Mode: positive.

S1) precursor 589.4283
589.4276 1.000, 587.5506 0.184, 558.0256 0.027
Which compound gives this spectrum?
Composition C30H62NaO9+; not identified further. This ion alone may not settle the call. Elutes at 8.5 min.

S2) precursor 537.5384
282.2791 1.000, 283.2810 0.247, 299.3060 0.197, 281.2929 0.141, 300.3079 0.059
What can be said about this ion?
[M+H]+ of C34H68N2O2; a weak lead is N-[2-(hexadecanoylamino)ethyl]hexadecanamide, CCCCCCCCCCCCCCCC(=O)NCCNC(=O)CCCCCCCCCCCCCCC or something close to it. A better scan would help confirm this. (p = 0.51). Elutes at 11.9 min.
Chance of each structure for C34H68N2O2 [M+H]+: N-[2-(hexadecanoylamino)ethyl]hexadecanamide, CCCCCCCCCCCCCCCC(=O)NCCNC(=O)CCCCCCCCCCCCCCC, p=0.51; other, p=0.49
Fragment ions: m/z 282.2791 C18H36NO+; m/z 299.3060 C18H39N2O+

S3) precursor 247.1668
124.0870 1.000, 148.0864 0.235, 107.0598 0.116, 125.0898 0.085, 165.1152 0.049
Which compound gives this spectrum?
Tentative composition C12H19N6+. (p = 0.74). Elutes at 13.2 min.
Fragment ions: m/z 107.0598 C6H7N2+; m/z 124.0870 C6H10N3+; m/z 148.0864 C8H10N3+ loss of C4H9N3

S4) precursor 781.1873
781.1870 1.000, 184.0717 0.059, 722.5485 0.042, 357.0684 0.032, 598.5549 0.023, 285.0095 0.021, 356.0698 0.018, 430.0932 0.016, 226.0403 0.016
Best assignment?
Reads as siloxane background ion. A better scan would help confirm this. (p = 0.93). Elutes at 10.4 min.

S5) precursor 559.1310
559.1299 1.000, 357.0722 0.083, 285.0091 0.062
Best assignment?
Reads as siloxane background ion. A better scan would help confirm this. (p = 0.93). Elutes at 8.9 min.

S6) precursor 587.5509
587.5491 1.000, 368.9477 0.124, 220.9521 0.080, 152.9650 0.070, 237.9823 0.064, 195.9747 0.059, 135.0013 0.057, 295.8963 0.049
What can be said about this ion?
Composition C36H72N2NaO2+; not identified further. This ion alone may not settle the call. Elutes at 13.0 min.

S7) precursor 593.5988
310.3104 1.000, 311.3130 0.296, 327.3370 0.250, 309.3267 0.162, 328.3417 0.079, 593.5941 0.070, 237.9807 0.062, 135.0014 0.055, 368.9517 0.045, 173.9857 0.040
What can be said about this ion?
Tentative composition C38H77N2O2+. A better scan would help confirm this. (p = 0.70). Elutes at 11.8 min.
Chance of each structure for C38H76N2O2 [M+H]+: CCCCCCCCCCCCCCCCCC(=O)NCCNC(=O)CCCCCCCCCCCCCCCCC, p=0.27; CC(C)CCCCCCCCCCCCCCC(=O)NCCNC(=O)CCCCCCCCCCCCCCC(C)C, p=0.07; other, p=0.66
Fragment ions: m/z 309.3267 C20H41N2+; m/z 310.3104 C20H40NO+; m/z 327.3370 C20H43N2O+; m/z 593.5941 precursor

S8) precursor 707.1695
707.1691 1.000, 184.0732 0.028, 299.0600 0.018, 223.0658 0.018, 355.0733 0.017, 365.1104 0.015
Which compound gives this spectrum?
Reads as siloxane background ion. A better scan would help confirm this. (p = 0.93). Elutes at 10.0 min.

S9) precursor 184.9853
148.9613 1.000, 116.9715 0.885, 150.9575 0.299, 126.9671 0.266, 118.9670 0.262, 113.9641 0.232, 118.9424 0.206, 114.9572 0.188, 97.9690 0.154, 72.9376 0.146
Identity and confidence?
Reads as inorganic or metal-containing ion. (p = 0.80). Elutes at 13.2 min.

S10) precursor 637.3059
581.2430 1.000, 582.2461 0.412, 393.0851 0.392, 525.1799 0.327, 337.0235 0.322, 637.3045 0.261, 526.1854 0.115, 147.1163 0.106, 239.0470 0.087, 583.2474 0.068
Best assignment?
Tentative composition C33H51O8P2+. (p = 0.58). Elutes at 8.7 min.
Chance of each structure for C33H50O8P2 [M+H]+: CC(C)(C)c1ccc(OP2(=O)OCC3(CO2)COP(=O)(Oc2ccc(C(C)(C)C)cc2C(C)(C)C)OC3)c(C(C)(C)C)c1, p=0.47; other, p=0.53
Fragment ions: m/z 147.1163 C11H15+; m/z 239.0470 C11H12O4P+; m/z 337.0235 C11H15O8P2+; m/z 393.0851 C15H23O8P2+; m/z 525.1799 C25H35O8P2+; m/z 581.2430 C29H43O8P2+ loss of C4H8; m/z 637.3045 precursor

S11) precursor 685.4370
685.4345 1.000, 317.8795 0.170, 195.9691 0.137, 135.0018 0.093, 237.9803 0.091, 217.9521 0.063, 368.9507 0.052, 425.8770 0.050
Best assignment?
Tentative composition C42H63NaO4P+. This ion alone may not settle the call. Elutes at 11.7 min.

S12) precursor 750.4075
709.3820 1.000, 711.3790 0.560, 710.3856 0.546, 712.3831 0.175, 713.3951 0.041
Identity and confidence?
Ranked ion formulas (unconfirmed): C39H60NO13+ 0.18. Elutes at 12.9 min.

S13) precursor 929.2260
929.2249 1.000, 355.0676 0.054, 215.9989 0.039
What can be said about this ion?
Reads as siloxane background ion. A better scan would help confirm this. (p = 0.93). Elutes at 11.3 min.

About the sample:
Source given for the study: food metagenome
Mass spectrometer: maXis
Sample: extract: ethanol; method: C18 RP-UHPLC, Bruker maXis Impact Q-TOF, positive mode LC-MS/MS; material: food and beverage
Project: Global Foodomics dataset 3500
Keywords: food
Accession: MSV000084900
